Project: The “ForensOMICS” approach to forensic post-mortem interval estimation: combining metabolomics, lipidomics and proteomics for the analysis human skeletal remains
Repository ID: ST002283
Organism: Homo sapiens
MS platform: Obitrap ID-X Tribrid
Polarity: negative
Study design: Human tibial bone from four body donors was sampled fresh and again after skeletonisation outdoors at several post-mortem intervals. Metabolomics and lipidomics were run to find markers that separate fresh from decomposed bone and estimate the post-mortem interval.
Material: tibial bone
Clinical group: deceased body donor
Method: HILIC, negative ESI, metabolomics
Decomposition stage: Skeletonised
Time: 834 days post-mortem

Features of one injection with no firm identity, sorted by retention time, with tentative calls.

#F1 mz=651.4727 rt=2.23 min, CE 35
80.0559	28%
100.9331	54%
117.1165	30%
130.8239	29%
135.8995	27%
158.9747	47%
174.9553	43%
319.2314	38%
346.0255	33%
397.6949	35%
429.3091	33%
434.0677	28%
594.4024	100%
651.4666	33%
Best ion formula, uncertain: C33H68N2O8P-. A better scan would help confirm this. The spectrum may be mixed.

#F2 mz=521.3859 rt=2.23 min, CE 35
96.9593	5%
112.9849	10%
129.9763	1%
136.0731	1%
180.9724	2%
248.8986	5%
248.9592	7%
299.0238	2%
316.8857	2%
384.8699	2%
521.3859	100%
Best ion formula, uncertain: C31H53O6-. This ion alone may not settle the call.

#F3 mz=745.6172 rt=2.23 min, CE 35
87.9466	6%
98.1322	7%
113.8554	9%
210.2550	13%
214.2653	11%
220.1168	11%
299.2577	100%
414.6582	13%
Candidate ion formulas, none certain: C42H86N2O6P- (42% of fragment height).

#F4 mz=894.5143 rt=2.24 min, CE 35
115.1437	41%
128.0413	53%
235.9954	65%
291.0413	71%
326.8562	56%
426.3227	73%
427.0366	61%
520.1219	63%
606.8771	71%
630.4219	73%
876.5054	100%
Best ion formula, uncertain: C41H71F3N7O11-. This ion alone may not settle the call. Estimated probability 0.87.
Assigned peaks: m/z 520.1219 C14H21F3N7O11- | m/z 876.5054 C41H69F3N7O10- (loss of H2O)

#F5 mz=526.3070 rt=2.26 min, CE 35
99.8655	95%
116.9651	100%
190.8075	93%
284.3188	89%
Best ion formula, uncertain: C24H47NO9P-. What was isolated is the M+2 isotope of that ion.

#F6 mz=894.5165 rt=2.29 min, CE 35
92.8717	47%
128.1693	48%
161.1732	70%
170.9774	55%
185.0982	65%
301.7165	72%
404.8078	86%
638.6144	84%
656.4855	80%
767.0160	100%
Best ion formula, uncertain: C41H71F3N7O11-. This ion alone may not settle the call. Some main peaks are unassigned, so the spectrum may be mixed.

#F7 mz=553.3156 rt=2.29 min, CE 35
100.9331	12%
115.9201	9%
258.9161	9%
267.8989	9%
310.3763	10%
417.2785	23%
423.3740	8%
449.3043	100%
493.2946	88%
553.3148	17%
Best ion formula, uncertain: C33H45O7-. Estimated probability 0.81.
Assigned peaks: m/z 417.2785 C29H37O2- | m/z 449.3043 C30H41O3- | m/z 493.2946 C31H41O5- (loss of C2H4O2) | m/z 553.3148 precursor

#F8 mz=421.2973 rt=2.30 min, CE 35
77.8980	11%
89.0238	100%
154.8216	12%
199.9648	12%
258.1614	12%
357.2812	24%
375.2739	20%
Mass differences fit CH2O2 + H2O to 357.2812.

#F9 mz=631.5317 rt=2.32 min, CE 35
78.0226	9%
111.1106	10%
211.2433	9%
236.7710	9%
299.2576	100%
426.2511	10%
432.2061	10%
Candidate ion formulas, none certain: C40H71O5- (46% of fragment height).

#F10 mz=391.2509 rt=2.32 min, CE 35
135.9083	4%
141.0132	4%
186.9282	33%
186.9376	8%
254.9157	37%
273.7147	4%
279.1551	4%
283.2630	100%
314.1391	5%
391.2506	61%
C20H39O5S-; most likely C20H40O5S as [M-H]-. No structure assigned. Estimated probability 0.74.
Assigned peaks: m/z 283.2630 C18H35O2- | m/z 391.2506 precursor
Structure candidates for C20H40O5S [M-H]-, most likely first: 2-octadecanoyloxyethanesulfonic acid, CCCCCCCCCCCCCCCCCC(=O)OCCS(=O)(=O)O, p=0.31 | none of these, p=0.69

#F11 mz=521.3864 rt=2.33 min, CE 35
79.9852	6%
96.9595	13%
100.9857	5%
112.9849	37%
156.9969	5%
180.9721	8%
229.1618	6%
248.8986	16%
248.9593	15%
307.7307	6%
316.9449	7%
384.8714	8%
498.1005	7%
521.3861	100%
Best ion formula, uncertain: C31H53O6-. This ion alone may not settle the call. The spectrum may be mixed.

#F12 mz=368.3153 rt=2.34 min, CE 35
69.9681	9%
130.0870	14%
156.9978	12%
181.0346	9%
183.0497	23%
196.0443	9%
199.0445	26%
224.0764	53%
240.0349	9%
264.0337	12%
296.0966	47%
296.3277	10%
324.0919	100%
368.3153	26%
Composition C22H42NO3-; not identified further. A better scan would help confirm this. Some main peaks are unassigned, so the spectrum may be mixed. The spectrum may be mixed.

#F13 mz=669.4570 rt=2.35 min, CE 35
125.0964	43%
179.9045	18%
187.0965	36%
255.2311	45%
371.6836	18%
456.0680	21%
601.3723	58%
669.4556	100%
Composition C37H65O10-; not identified further. A better scan would help confirm this. Estimated probability 0.98.
Assigned peaks: m/z 125.0964 C8H13O- | m/z 187.0965 C9H15O4- | m/z 255.2311 C16H31O2- | m/z 669.4556 precursor

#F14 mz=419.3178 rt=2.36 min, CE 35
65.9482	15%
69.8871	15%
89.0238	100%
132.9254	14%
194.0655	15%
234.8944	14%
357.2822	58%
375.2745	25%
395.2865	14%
Best ion formula, uncertain: C24H44NaO4-. This ion alone may not settle the call.

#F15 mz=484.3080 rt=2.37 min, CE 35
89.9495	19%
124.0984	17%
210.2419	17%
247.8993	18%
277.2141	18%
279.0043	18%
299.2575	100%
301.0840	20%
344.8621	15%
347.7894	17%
Candidate ion formulas, none certain: C29H42NO5- (30% of fragment height).
